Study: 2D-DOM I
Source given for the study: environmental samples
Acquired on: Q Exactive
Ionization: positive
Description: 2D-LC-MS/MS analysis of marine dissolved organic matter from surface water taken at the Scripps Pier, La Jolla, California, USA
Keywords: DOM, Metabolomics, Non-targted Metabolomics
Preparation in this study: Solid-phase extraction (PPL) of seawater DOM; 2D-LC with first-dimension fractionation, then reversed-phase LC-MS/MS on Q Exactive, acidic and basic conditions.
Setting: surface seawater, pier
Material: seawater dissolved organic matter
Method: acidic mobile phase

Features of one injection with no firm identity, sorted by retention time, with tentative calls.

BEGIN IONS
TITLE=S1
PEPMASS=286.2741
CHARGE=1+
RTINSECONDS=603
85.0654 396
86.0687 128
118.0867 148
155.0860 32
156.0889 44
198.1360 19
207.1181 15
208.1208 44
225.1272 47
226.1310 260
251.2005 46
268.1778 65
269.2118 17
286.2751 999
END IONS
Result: Main product ions: 118.0867 C5H12NO2+, 85.0654 C5H9O+. The ion is C17H36NO2+.

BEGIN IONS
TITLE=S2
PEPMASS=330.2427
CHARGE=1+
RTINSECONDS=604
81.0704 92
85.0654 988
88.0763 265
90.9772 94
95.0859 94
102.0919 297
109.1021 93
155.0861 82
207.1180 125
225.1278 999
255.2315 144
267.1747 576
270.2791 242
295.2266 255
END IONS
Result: Main product ions: 267.1747 C19H23O+, 85.0654 C5H9O+. The ion is C21H32NO2+.

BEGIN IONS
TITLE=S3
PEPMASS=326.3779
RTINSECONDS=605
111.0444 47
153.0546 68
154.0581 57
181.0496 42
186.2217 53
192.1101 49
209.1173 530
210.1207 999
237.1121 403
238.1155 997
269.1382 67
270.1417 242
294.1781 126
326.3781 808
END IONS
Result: Tentative composition C22H48N+. Some main peaks are unassigned, so the spectrum may be mixed.

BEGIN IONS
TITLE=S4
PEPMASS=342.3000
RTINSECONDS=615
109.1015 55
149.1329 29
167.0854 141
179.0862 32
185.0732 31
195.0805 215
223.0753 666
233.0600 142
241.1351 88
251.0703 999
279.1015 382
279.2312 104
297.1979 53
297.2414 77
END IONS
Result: Tentative composition C20H40NO3+. Some main peaks are unassigned, so the spectrum may be mixed.

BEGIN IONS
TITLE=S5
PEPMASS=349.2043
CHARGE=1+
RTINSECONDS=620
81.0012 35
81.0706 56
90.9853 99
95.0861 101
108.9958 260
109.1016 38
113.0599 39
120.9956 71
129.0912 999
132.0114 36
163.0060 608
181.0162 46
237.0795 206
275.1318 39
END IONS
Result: Small ions: 95.0861 C7H11+, 81.0706 C6H9+. Tentative formulas, best first: C17H33O5S+ (score 0.18, explains 94%).

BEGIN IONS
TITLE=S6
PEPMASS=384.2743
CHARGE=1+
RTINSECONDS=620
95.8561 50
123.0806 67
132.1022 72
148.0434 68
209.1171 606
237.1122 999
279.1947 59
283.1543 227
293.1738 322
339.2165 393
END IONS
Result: Losses from the precursor: C2H7N to 339.2165. Tentative composition C21H38NO5+. Another ion of the same compound would help confirm this.

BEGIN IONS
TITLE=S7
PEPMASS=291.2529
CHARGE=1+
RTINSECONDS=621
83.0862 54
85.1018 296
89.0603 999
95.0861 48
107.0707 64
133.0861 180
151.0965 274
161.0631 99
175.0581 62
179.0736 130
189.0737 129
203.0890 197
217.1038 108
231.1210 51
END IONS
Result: Fragments: 151.0965 C6H15O4+, 85.1018 C6H13+. [M+H]+ of C16H34O4; a weak lead is 2-[2-(2-decoxyethoxy)ethoxy]ethanol, CCCCCCCCCCOCCOCCOCCO or something close to it.
Candidates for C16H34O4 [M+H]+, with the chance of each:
  2-[2-(2-decoxyethoxy)ethoxy]ethanol, CCCCCCCCCCOCCOCCOCCO 0.54
  2-[2-[2-(8-methylnonoxy)ethoxy]ethoxy]ethanol, CC(C)CCCCCCCOCCOCCOCCO 0.07
  2-[2-[2-(3-methylnonoxy)ethoxy]ethoxy]ethanol, CCCCCCC(C)CCOCCOCCOCCO 0.03
  2-[2-[2-(7-methylnonoxy)ethoxy]ethoxy]ethanol, CCC(C)CCCCCCOCCOCCOCCO 0.03
  not listed 0.33

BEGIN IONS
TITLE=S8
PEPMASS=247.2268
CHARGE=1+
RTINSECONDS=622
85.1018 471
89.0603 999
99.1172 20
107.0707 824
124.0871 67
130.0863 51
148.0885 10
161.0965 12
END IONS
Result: Main product ions: 107.0707 C4H11O3+, 85.1018 C6H13+. [M+H]+ of C14H30O3; a weak lead is 2-(2-decoxyethoxy)ethanol, CCCCCCCCCCOCCOCCO or something close to it.
Candidates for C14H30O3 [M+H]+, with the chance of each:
  2-(2-decoxyethoxy)ethanol, CCCCCCCCCCOCCOCCO 0.61
  2-[2-(8-methylnonoxy)ethoxy]ethanol, CC(C)CCCCCCCOCCOCCO 0.05
  not listed 0.34
